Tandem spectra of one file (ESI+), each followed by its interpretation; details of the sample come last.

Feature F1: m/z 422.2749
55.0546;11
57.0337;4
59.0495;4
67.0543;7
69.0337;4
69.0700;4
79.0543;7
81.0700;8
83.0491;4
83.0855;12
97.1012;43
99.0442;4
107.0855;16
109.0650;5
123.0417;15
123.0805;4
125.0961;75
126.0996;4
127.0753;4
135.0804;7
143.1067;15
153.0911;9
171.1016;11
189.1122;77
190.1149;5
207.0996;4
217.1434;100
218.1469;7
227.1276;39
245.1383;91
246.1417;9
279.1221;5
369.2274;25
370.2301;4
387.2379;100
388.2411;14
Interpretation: Tentative composition C20H40NO8+. Observed at 4.6 min.
Peaks: 55.0546: C4H7+; 67.0543: C5H7+; 69.0337: C4H5O+; 79.0543: C6H7+; 81.0700: C6H9+; 83.0491: C5H7O+; 83.0855: C6H11+; 97.1012: C7H13+; 107.0855: C8H11+; 109.0650: C7H9O+; 125.0961: C8H13O+; 135.0804: C9H11O+; 143.1067: C8H15O2+; 153.0911: C9H13O2+; 171.1016: C9H15O3+; 189.1122: C9H17O4+; 217.1434: C11H21O4+; 227.1276: C12H19O4+; 245.1383: C12H21O5+; 369.2274: C20H33O6+ (2 H2O + NH3 lost); 387.2379: C20H35O7+ (H2O + NH3 lost)

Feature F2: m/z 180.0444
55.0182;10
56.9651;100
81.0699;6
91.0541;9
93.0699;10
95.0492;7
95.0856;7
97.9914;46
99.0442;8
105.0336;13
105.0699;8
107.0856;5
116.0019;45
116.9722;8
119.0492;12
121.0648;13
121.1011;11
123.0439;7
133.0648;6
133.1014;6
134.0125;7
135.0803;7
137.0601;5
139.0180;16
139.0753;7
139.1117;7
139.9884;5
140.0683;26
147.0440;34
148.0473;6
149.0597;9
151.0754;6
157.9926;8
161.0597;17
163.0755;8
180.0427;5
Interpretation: Reads as calcium adduct ion (CaC6H10N3O+). This scan alone may not settle the call. Observed at 4.6 min.

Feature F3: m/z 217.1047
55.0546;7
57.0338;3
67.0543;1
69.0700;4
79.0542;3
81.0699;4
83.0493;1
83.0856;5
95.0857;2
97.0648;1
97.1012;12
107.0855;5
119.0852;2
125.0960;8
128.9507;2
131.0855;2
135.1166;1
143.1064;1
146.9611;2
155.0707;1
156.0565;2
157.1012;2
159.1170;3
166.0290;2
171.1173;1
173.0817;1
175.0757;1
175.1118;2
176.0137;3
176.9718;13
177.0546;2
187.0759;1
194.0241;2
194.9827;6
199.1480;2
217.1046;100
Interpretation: Tentative composition C8H18NaO5+. This scan alone may not settle the call. Observed at 4.7 min.
Peaks: 55.0546: C4H7+; 57.0338: C3H5O+; 67.0543: C5H7+; 69.0700: C5H9+; 79.0542: C6H7+; 81.0699: C6H9+; 83.0493: C5H7O+; 83.0856: C6H11+; 95.0857: C7H11+; 97.0648: C6H9O+; 97.1012: C7H13+; 107.0855: C8H11+; 125.0960: C8H13O+ (H5NaO4 lost); 143.1064: C8H15O2+ (H3NaO3 lost); 217.1046: C8H18NaO5+ precursor

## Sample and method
Source given for the study: built environment
Mass spectrometer: Q Exactive
Extract: 50% ethanol
Surface location: ancient_lab_1055A_doorhandle
Material: metal surface swab
Method: C18 positive ESI Q Exactive Plus
Setting: research building
Data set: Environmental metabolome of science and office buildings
Keywords: built environment
Repository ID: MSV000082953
